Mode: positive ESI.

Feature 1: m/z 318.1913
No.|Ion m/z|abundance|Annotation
1|59.0496|132|C3H7O+
2|95.0857|214|C7H11+
3|97.0649|999|C6H9O+
4|99.0441|418|C5H7O2+
5|101.0599|646|C5H9O2+
6|109.0649|103|C7H9O+
7|109.1015|74|C8H13+
8|111.0805|82|C7H11O+
9|113.0600|229|C6H9O2+
10|115.0756|539|C6H11O2+
11|119.0854|62|C9H11+
12|123.0806|288|C8H11O+
13|125.0606|92|C7H9O2+
14|137.0964|174|C9H13O+
15|155.1062|65|C9H15O2+
16|169.0862|96|C9H13O3+
17|179.1070|62|
18|223.1337|71|C13H19O3+ (loss of C2H9NO3)
ID: Likely formula C15H24O6 ([M+NH4]+, ion C15H28NO6+). (p = 0.89). Elutes at 211 s.
Chance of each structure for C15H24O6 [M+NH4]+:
- CC=COC1C(C2COC(C)(C)O2)OC2OC(C)(C)OC21, p=0.11
- other, p=0.89

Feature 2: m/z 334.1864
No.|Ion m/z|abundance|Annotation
1|57.0340|174|C3H5O+
2|59.0497|197|C3H7O+
3|69.0704|328|C5H9+
4|79.0545|131|C6H7+
5|95.0856|192|C7H11+
6|97.0650|999|C6H9O+
7|99.0443|198|C5H7O2+
8|101.0600|397|C5H9O2+
9|109.0651|296|C7H9O+
10|111.0443|181|C6H7O2+
11|111.0806|137|C7H11O+
12|113.0600|334|C6H9O2+
13|115.0758|219|C6H11O2+
14|123.0807|191|C8H11O+
15|131.0708|187|C6H11O3+
16|149.0602|530|C9H9O2+
17|150.0635|390|
18|169.0863|199|C9H13O3+
ID: Likely formula C15H24O7 ([M+NH4]+, ion C15H28NO7+). (p = 0.89). Elutes at 224 s.
Chance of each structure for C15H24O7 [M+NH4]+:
- CC1(C)OCC(C2OC(C)(C)OC2C2OC(C)(C)OC2=O)O1, p=0.11
- other, p=0.89

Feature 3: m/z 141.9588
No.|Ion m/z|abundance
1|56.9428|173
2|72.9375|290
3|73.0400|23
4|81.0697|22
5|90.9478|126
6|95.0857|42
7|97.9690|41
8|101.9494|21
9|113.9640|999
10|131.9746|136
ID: Reads as inorganic or metal-containing ion. (p = 0.80). Elutes at 221 s.

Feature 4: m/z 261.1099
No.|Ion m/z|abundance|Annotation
1|59.9040|15|
2|99.0806|44|C6H11O+
3|101.0598|44|C5H9O2+
4|109.0652|40|C7H9O+
5|109.1012|23|C8H13+
6|111.0435|19|C6H7O2+
7|123.0807|28|C8H11O+
8|124.0844|16|
9|127.0757|31|C7H11O2+
10|133.0250|18|
11|169.0861|53|C9H13O3+ (loss of C4H5NaO)
12|214.2171|71|
13|261.1100|999|C13H18NaO4+ precursor
ID: Likely formula C13H18O4 ([M+Na]+, ion C13H18NaO4+). A better scan would help confirm this. (p = 0.76). Elutes at 237 s.

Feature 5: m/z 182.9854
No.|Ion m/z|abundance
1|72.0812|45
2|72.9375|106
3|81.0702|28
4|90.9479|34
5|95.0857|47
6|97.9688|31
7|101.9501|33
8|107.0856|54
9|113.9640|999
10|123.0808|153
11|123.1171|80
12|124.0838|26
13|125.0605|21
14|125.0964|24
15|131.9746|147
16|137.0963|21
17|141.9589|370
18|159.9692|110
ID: Reads as inorganic or metal-containing ion. (p = 0.80). Elutes at 230 s.

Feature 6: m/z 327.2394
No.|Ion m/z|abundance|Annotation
1|70.0655|45|C4H8N+
2|86.0966|999|C5H12N+
3|101.0713|22|
4|112.1123|259|C7H14N+
5|140.0710|36|
6|171.1133|56|C8H15N2O2+
7|197.2015|22|
8|199.1086|36|
9|199.1810|755|C11H23N2O+
10|200.1842|30|
11|214.1559|22|
12|225.1969|142|C13H25N2O+
13|227.1758|291|C12H23N2O2+
14|228.1785|26|
15|284.1965|45|
ID: Tentative composition C16H31N4O3+. (p = 0.76). Elutes at 147 s.

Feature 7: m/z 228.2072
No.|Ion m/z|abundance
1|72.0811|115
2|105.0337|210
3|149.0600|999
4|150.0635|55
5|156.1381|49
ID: Tentative composition C12H26N3O+. A better scan would help confirm this. Some main peaks are unassigned, so the spectrum may be mixed. Elutes at 193 s.

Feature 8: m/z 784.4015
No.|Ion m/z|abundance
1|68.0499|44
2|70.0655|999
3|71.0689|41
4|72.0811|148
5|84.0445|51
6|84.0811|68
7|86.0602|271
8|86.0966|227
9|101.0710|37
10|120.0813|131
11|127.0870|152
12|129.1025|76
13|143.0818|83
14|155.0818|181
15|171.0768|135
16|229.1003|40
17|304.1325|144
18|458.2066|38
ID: Fragments with one fitting formula: 171.0768 C7H11N2O3+, 155.0818 C7H11N2O2+, 143.0818 C6H11N2O2+, 129.1025 C6H13N2O+, 127.0870 C6H11N2O+, 120.0813 C8H10N+, 86.0966 C5H12N+, 86.0602 C4H8NO+, 84.0811 C5H10N+, 84.0445 C4H6NO+, 72.0811 C4H10N+, 70.0655 C4H8N+. Elutes at 163 s.

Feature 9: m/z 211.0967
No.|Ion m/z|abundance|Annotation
1|105.0337|562|C7H5O+ benzoyl
2|106.0370|82|
3|149.0600|999|C9H9O2+ (loss of C2H6O2)
4|150.0634|202|
ID: [M+H]+ of C11H14O4, probably 2-(2-Hydroxyethoxy)ethyl benzoate, O=C(OCCOCCO)c1ccccc1. (p = 0.76). Elutes at 194 s.
Chance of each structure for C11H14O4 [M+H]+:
- 2-(2-Hydroxyethoxy)ethyl benzoate, O=C(OCCOCCO)c1ccccc1, p=0.76
- other, p=0.24

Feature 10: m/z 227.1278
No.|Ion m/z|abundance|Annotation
1|90.9767|86|
2|97.0651|75|C6H9O+
3|109.0651|370|C7H9O+
4|109.1012|58|C8H13+
5|111.0444|140|C6H7O2+
6|113.0599|123|C6H9O2+
7|121.1016|319|C9H13+
8|123.0808|864|C8H11O+
9|124.0843|63|
10|135.0810|211|C9H11O+ (loss of C3H8O3)
11|145.1015|79|C11H13+ (loss of CH6O4)
12|149.0965|312|C10H13O+ (loss of C2H6O3)
13|163.1111|163|C11H15O+ (loss of CH2O2 + H2O)
14|169.0863|502|C9H13O3+ (loss of C3H6O)
15|173.0965|81|C12H13O+ (loss of 3 H2O)
16|191.1070|166|C12H15O2+ (loss of 2 H2O)
17|209.1540|999|
18|227.1275|63|C12H19O4+ precursor
ID: Likely formula C12H18O4 ([M+H]+, ion C12H19O4+). (p = 0.98). Elutes at 230 s.

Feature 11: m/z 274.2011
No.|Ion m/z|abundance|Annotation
1|69.0338|82|C4H5O+
2|85.0649|174|C5H9O+
3|93.0700|170|C7H9+
4|95.0855|281|C7H11+
5|97.0649|210|C6H9O+
6|97.1012|86|C7H13+
7|99.0441|120|C5H7O2+
8|99.0805|606|C6H11O+
9|101.0595|247|C5H9O2+
10|109.0650|112|C7H9O+
11|109.1015|94|C8H13+
12|113.0598|216|C6H9O2+
13|121.1015|999|C9H13+
14|123.0807|138|C8H11O+
15|125.0963|120|C8H13O+
16|139.1120|192|C9H15O+
17|193.1225|99|C12H17O2+ (loss of C2H11NO2)
18|211.1322|88|
ID: Likely formula C14H24O4 ([M+NH4]+, ion C14H28NO4+). (p = 0.85). Elutes at 249 s.

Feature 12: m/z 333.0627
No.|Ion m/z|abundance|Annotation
1|144.1836|33|
2|149.0602|61|C9H9O2+
3|150.0635|104|C5H9N3NaO+
4|240.0067|41|
5|318.9975|39|
6|333.0634|999|C12H14N4NaO4S+ precursor
ID: Tentative composition C12H14N4NaO4S+. (p = 0.63). Elutes at 205 s.
Chance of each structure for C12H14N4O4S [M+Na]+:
- Sulfadoxine, COc1ncnc(NS(=O)(=O)c2ccc(N)cc2)c1OC, p=0.14
- other, p=0.86

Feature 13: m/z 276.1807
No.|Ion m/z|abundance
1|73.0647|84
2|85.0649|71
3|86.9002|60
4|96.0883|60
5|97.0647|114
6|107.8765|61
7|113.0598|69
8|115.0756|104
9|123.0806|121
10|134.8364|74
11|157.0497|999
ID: Tentative composition C13H26NO5+. Some main peaks are unassigned, so the spectrum may be mixed. Elutes at 224 s.

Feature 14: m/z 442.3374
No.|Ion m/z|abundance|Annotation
1|57.0340|106|C3H5O+
2|59.0496|999|C3H7O+
3|107.9670|27|
4|115.0754|36|
5|117.0912|301|C6H13O2+
6|175.1335|66|C9H19O3+
ID: [M+NH4]+ of C21H44O8, probably PPG (7), CC(O)COC(C)COC(C)COC(C)COC(C)COC(C)COC(C)CO. Likely class: Organooxygen compounds. (p = 0.85). Elutes at 235 s.
Chance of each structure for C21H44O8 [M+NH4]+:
- PPG (7), CC(O)COC(C)COC(C)COC(C)COC(C)COC(C)COC(C)CO, p=0.85
- CC(O)COCC(C)OCC(C)OCC(C)OCC(C)OCC(C)OCC(C)O, p=0.03
- other, p=0.12

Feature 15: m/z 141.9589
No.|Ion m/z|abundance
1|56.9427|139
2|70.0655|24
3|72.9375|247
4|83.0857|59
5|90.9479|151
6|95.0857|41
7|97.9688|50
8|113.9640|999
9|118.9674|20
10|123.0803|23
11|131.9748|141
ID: Reads as inorganic or metal-containing ion. (p = 0.80). Elutes at 257 s.

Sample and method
Source: Homo sapiens
MS platform: Q Exactive
Preparation in this study: Teeth powdered, extracted with MeOH:H2O:EtOAc (1:1:1) with internal standard, dried, resuspended in MeOH:H2O; Vanquish UHPLC C18 column, Q Exactive, positive mode DDA.
Sample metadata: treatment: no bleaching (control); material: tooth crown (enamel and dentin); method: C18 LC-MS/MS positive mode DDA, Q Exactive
Data set: phase 3 300 human teeth samples
MassIVE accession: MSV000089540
